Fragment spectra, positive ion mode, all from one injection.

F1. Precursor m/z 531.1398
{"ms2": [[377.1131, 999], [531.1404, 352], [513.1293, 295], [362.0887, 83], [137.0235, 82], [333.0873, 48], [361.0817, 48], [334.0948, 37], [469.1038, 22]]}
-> Neutral losses: H2O to 513.1293. Tentative formulas, best first: C28H23N2O9+ 0.68. The first would be C28H22N2O9 as [M+H]+. Under C28H23N2O9+: assigned ions: 513.1293 C28H21N2O8+, 377.1131 C21H17N2O5+, 362.0887 C17H16NO8+, 361.0817 C20H13N2O5+, 333.0873 C19H13N2O4+, 137.0235 C7H5O3+. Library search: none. CE 27.5.

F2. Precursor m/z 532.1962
{"ms2": [[338.1384, 999, "C20H20NO4+"], [323.1151, 387, "C19H17NO4+•"], [322.1071, 164, "C19H16NO4+"], [294.1123, 137, "C18H16NO3+"], [308.0914, 60, "C18H14NO4+"], [306.1109, 27]]}
-> Ion formula probably C30H30NO8+. CE 27.5.
Candidates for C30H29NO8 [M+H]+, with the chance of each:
- 0.09 COc1ccc2c(c1OC)C(=O)OC2C1c2c(c(-c3ccc(C(C)=O)cc3)c3c(c2OC)OCO3)CCN1C (in silico)
- 0.03 COc1cc(Cc2nccc3cc(OC)c(OC)cc23)c(C2OC(=O)c3c2ccc(OC)c3OC)cc1OC
- 0.88 other

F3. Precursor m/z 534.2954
{"ms2": [[104.1075, 999, "C5H14NO+"], [534.2971, 672, "C24H50KNO7P+ (precursor)"], [86.0972, 204, "C5H12N+"], [475.2218, 198, "C21H41KO7P+ loss of C3H9N"], [134.0604, 54, "C8H8NO+"], [498.3231, 50], [313.7817, 36], [409.7299, 32], [106.1291, 29], [76.8790, 28], [73.9048, 27], [126.1343, 27], [66.8932, 25], [72.0943, 23]]}
-> Likely the lipid LPC 16:0 (C24H50NO7P, [M+K]+). CE 27.5.

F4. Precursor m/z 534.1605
{"ms2": [[336.0865, 999, "C19H14NO5+"], [372.1077, 500, "C19H18NO7+"], [354.0970, 496, "C19H16NO6+"], [321.0629, 459, "C18H11NO5+•"], [534.1578, 162, "C25H28NO12+ (precursor)"], [293.0680, 129, "C17H11NO4+•"], [306.0397, 106], [295.0844, 94], [310.1067, 72, "C18H16NO4+"], [279.0892, 48], [278.0810, 47, "C17H12NO3+"], [280.0969, 44, "C17H14NO3+"], [294.0757, 36], [121.0651, 35]]}
-> Likely formula C25H27NO12 ([M+H]+, ion C25H28NO12+). CE 27.5.

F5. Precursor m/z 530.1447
{"ms2": [[530.1425, 999, "C29H24NO9+ (precursor)"], [500.0974, 377, "C27H18NO9+ loss of C2H6"], [320.0912, 186, "C19H14NO4+"], [334.1068, 133, "C20H16NO4+"], [319.0842, 126, "C19H13NO4+•"], [484.1407, 117, "C28H22NO7+ loss of CH2O2"], [440.1116, 94, "C26H18NO6+ loss of C3H6O3"], [454.0919, 94, "C26H16NO7+ loss of C3H8O2"], [498.1195, 92, "C28H20NO8+ loss of CH4O"], [486.1187, 88, "C27H20NO8+ loss of C2H4O"], [334.0697, 85, "C16H14O8+•"], [333.0993, 82, "C20H15NO4+•"], [335.1157, 77, "C20H17NO4+•"], [514.1121, 70, "C28H20NO9+ loss of CH4"]]}
-> Likely formula C29H23NO9 ([M+H]+, ion C29H24NO9+). CE 27.5.

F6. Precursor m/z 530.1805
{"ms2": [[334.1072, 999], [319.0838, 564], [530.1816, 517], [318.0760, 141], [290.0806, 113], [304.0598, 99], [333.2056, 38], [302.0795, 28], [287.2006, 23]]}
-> Tentative formulas, best first: C30H28NO8+ 0.76. The first would be C30H27NO8 as [M+H]+. Under C30H28NO8+: peaks explained: 334.1072 C20H16NO4+, 318.0760 C19H12NO4+, 304.0598 C18H10NO4+, 290.0806 C18H12NO3+. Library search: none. CE 27.5.

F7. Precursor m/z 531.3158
{"ms2": [[351.2526, 999, "C21H35O4+"], [179.1430, 480, "C12H19O+"], [93.0704, 212, "C7H9+"], [71.0863, 209, "C5H11+"], [277.2160, 209, "C18H29O2+"], [81.0706, 190, "C6H9+"], [99.0809, 159, "C6H11O+"], [67.0550, 146, "C5H7+"], [135.1168, 142, "C10H15+"], [107.0860, 139, "C8H11+"], [121.1013, 139, "C9H13+"], [95.0861, 114, "C7H11+"], [79.0549, 105, "C6H7+"], [119.0858, 91, "C9H11+"]]}
-> Tentatively the lipid MGMG 18:3;O (C27H46O10, [M+H]+). CE 27.5.

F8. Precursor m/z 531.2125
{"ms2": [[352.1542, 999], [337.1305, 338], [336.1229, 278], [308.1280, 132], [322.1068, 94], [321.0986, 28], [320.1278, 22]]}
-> Tentative formulas, best first: C30H31N2O7+ 0.34. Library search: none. CE 27.5.

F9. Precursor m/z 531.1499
{"ms2": [[283.0965, 999, "C17H15O4+"], [531.1420, 53], [337.1256, 33], [336.1216, 24]]}
-> Ion formula probably C26H27O12+. CE 27.5.

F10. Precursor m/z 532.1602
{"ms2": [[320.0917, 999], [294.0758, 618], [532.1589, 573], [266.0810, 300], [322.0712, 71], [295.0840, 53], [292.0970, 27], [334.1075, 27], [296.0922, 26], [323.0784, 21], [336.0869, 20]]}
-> Tentative formulas, best first: C29H26NO9+ 0.75. Under C29H26NO9+: assigned ions: 322.0712 C18H12NO5+, 320.0917 C19H14NO4+, 294.0758 C17H12NO4+, 266.0810 C16H12NO3+. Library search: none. CE 27.5.

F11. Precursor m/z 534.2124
{"ms2": [[534.2126, 999, "C30H32NO8+ (precursor)"], [338.1383, 538, "C20H20NO4+"], [323.1151, 506, "C19H17NO4+•"], [322.1071, 307, "C19H16NO4+"], [294.1121, 238, "C18H16NO3+"], [308.0919, 134, "C18H14NO4+"], [336.1232, 116, "C20H18NO4+"], [350.1389, 112, "C21H20NO4+"], [306.1122, 63, "C19H16NO3+"], [337.1289, 45], [518.1826, 39, "C29H28NO8+ loss of CH4"], [504.1649, 36, "C28H26NO8+ loss of C2H6"], [490.1855, 34, "C28H28NO7+ loss of C2H4O"], [308.1280, 23, "C19H18NO3+"]]}
-> Likely formula C30H32NO8 ([M]+, ion C30H32NO8+). CE 27.5.

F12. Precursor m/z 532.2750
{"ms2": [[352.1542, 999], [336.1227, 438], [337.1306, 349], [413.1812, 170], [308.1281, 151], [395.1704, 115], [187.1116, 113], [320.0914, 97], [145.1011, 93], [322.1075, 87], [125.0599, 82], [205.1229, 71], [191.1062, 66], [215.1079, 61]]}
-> Low-mass fragments fit 145.1011 C11H13+, 125.0599 C7H9O2+. Formula: undetermined. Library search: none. CE 27.5.

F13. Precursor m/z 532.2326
{"ms2": [[352.1543, 999, "C21H22NO4+"], [336.1229, 975, "C20H18NO4+"], [337.1307, 389, "C20H19NO4+•"], [322.1071, 210, "C19H16NO4+"], [308.1280, 141, "C19H18NO3+"], [320.0914, 139, "C19H14NO4+"], [294.1118, 106, "C18H16NO3+"], [321.0991, 72], [320.1275, 41, "C20H18NO3+"], [335.1138, 41, "C17H19O7+"], [323.1141, 39], [338.1348, 34], [334.0707, 31], [334.1074, 28]]}
-> Ion formula probably C31H34NO7+. CE 27.5.

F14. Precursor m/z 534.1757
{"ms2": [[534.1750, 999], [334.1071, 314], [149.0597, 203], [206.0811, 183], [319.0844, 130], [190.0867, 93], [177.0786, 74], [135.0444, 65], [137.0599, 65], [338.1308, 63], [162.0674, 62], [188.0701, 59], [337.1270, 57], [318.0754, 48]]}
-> Tentative formulas, best first: C29H28NO9+ 0.69. Under C29H28NO9+: assigned ions: 334.1071 C20H16NO4+, 318.0754 C19H12NO4+, 206.0811 C11H12NO3+, 190.0867 C11H12NO2+, 188.0701 C11H10NO2+, 149.0597 C9H9O2+, 137.0599 C8H9O2+, 135.0444 C8H7O2+. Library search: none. CE 27.5.

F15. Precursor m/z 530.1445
{"ms2": [[530.1433, 999, "C29H24NO9+ (precursor)"], [486.1173, 192, "C27H20NO8+ loss of C2H4O"], [500.0977, 181, "C27H18NO9+ loss of C2H6"], [472.1040, 131, "C26H18NO8+ loss of C3H6O"], [444.1063, 95, "C25H18NO7+ loss of C4H6O2"], [334.1063, 85, "C20H16NO4+"], [470.1246, 79, "C27H20NO7+ loss of C2H4O2"], [318.0773, 69, "C19H12NO4+"], [514.1085, 40], [174.0546, 34, "C10H8NO2+"], [498.1160, 33], [515.1213, 31, "C28H21NO9+•"], [471.0934, 29, "C26H17NO8+•"], [321.0975, 28, "C16H17O7+"]]}
-> Ion formula probably C29H24NO9+. Class: Pyrroles. CE 27.5.

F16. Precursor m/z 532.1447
{"ms2": [[352.0815, 999, "C19H14NO6+"], [370.0922, 666, "C19H16NO7+"], [178.0499, 238, "C9H8NO3+"], [337.0581, 69], [334.0709, 60, "C19H12NO5+"], [165.0548, 51, "C9H9O3+"], [306.0742, 50], [532.1436, 37, "C25H26NO12+ (precursor)"], [278.0816, 34], [308.0549, 31]]}
-> Likely formula C25H25NO12 ([M+H]+, ion C25H26NO12+). CE 27.5.

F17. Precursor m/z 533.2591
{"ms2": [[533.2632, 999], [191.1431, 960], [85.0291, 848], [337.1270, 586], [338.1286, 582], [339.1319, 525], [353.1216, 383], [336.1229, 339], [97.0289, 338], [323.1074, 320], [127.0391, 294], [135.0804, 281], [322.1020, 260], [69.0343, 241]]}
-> Low-mass fragments fit 135.0804 C9H11O+, 127.0391 C6H7O3+, 97.0289 C5H5O2+, 85.0291 C4H5O2+. Formula: undetermined. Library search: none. CE 27.5.

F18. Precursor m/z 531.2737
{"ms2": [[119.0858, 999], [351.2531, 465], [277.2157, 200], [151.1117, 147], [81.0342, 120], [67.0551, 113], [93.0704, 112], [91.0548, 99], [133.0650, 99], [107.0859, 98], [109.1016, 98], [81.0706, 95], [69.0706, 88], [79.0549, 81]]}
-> Tentative formulas, best first: C33H39O6+ 0.64. Under C33H39O6+: fragments: 277.2157 C18H29O2+, 151.1117 C10H15O+, 133.0650 C9H9O+, 119.0858 C9H11+, 109.1016 C8H13+, 107.0859 C8H11+, 93.0704 C7H9+, 91.0548 C7H7+, 81.0706 C6H9+, 81.0342 C5H5O+, 79.0549 C6H7+, 69.0706 C5H9+, 67.0551 C5H7+. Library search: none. CE 27.5.

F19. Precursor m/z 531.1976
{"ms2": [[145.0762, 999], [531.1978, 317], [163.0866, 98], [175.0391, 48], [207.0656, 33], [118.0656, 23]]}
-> Low-mass fragments fit 145.0762 C9H9N2+. Tentative formulas, best first: C26H31N2O10+ 0.42. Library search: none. CE 27.5.

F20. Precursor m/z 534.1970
{"ms2": [[534.1970, 999, "C26H32NO11+ (precursor)"], [372.1441, 417, "C20H22NO6+"], [188.0706, 225, "C11H10NO2+"], [165.0547, 173, "C9H9O3+"], [190.0861, 143, "C11H12NO2+"], [206.0811, 138, "C11H12NO3+"], [107.0496, 105, "C7H7O+"], [354.1330, 74, "C20H20NO5+"], [85.0290, 73, "C4H5O2+"], [137.0598, 68, "C8H9O2+"], [291.0659, 66, "C18H11O4+"], [149.0595, 62, "C9H9O2+"], [69.0344, 60, "C4H5O+"], [189.0776, 58]]}
-> Likely formula C26H31NO11 ([M+H]+, ion C26H32NO11+). CE 27.5.

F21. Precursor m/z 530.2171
{"ms2": [[530.2195, 999, "C31H32NO7+ (precursor)"], [500.1705, 252, "C29H26NO7+ loss of C2H6"], [336.1228, 224, "C20H18NO4+"], [484.1772, 205, "C29H26NO6+ loss of C2H6O"], [514.1885, 144, "C30H28NO7+ loss of CH4"], [486.1935, 134, "C29H28NO6+ loss of C2H4O"], [334.1072, 129, "C20H16NO4+"], [340.1186, 99, "C19H18NO5+"], [320.0927, 96, "C19H14NO4+"], [321.0982, 72, "C16H17O7+"], [319.0832, 54, "C19H13NO4+•"], [498.1884, 54], [310.1062, 51, "C15H18O7+•"], [469.1524, 46, "C28H23NO6+•"]]}
-> Ion formula probably C31H32NO7+. CE 27.5.

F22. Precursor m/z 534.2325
{"ms2": [[534.2342, 999, "C27H36NO10+ (precursor)"], [372.1806, 500, "C21H26NO5+"], [204.1020, 417, "C12H14NO2+"], [222.1123, 142, "C12H16NO3+"], [354.1697, 133, "C21H24NO4+"], [205.1098, 120, "C12H15NO2+•"], [165.0910, 110, "C10H13O2+"], [190.0862, 86, "C11H12NO2+"], [151.0753, 84, "C9H11O2+"], [291.1012, 76, "C19H15O3+"], [194.1180, 48, "C11H16NO2+"], [323.1222, 41], [263.1069, 40, "C18H15O2+"], [341.1383, 29, "C20H21O5+"]]}
-> Likely formula C27H35NO10 ([M+H]+, ion C27H36NO10+). CE 27.5.

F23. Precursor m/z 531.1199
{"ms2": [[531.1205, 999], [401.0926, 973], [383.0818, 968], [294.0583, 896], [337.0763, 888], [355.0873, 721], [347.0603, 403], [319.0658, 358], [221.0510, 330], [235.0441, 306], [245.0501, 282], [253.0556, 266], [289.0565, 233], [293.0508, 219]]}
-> Neutral losses: C6H8O6 to 355.0873. Tentative formulas, best first: C19H23N4O14+ 0.11. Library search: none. CE 27.5.

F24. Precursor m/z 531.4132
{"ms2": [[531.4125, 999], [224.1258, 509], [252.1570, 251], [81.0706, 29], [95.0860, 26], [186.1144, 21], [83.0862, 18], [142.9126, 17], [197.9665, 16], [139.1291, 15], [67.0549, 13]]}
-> Low-mass fragments fit 95.0860 C7H11+, 81.0706 C6H9+. Formula: undetermined. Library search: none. CE 27.5.

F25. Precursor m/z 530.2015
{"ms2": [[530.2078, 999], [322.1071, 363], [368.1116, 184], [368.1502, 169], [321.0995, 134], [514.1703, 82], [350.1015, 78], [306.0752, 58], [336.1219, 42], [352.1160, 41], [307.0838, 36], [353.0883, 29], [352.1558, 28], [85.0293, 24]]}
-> Neutral losses: C6H10O5 to 368.1502. Tentative formulas, best first: C27H32NO10+ 0.88. Under C27H32NO10+: fragments: 514.1703 C26H28NO10+, 368.1502 C21H22NO5+, 368.1116 C20H18NO6+, 353.0883 C16H17O9+, 352.1558 C21H22NO4+, 350.1015 C20H16NO5+, 336.1219 C20H18NO4+, 322.1071 C19H16NO4+, 306.0752 C18H12NO4+, 85.0293 C4H5O2+. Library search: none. CE 27.5.

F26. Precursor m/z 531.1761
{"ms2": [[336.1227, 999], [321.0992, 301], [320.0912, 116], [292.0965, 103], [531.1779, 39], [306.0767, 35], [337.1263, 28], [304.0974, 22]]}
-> Tentative formulas, best first: C29H27N2O8+ 0.32. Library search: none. CE 27.5.

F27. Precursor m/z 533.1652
{"ms2": [[285.1120, 999, "C17H17O4+"], [181.0495, 382, "C9H9O4+"], [131.0493, 191, "C9H7O+"], [321.0952, 165], [320.0913, 101], [199.0599, 51, "C9H11O5+"], [533.1597, 38, "C26H29O12+ (precursor)"], [295.0795, 28]]}
-> Ion formula probably C26H29O12+. CE 27.5.

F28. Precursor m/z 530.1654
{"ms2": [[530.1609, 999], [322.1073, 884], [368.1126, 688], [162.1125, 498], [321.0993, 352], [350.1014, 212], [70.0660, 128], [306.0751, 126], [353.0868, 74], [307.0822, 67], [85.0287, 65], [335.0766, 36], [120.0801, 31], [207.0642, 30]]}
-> Neutral losses: C6H10O5 to 368.1126, C6H12O6 to 350.1014. Low-mass fragments fit 162.1125 C7H16NO3+, 85.0287 C4H5O2+. Formula: undetermined. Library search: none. CE 27.5.

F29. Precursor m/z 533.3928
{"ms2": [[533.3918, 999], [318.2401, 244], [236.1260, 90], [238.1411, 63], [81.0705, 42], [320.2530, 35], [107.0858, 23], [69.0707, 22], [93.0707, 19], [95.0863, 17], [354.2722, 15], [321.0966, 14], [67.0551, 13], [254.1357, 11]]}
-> Low-mass fragments fit 107.0858 C8H11+, 81.0705 C6H9+. Formula: undetermined. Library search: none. CE 27.5.

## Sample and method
Species named by the depositors: Coptis chinensis
Acquired on: Q Exactive
Study: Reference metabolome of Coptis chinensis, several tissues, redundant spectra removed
